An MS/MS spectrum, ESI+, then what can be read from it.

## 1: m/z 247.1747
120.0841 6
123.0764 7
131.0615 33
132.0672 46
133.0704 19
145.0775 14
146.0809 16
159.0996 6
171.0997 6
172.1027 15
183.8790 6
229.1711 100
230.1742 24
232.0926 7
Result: Small ions: 146.0809 C6H12NO3+. No formula scored well. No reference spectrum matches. Elutes at 4.5 min.

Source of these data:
Acquired on: impact
This injection: material: sea spray aerosol; extract: aerosol headspace collection; method: injection 10 uL
Study: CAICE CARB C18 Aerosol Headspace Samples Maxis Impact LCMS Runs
Tags: CAICE
Accession: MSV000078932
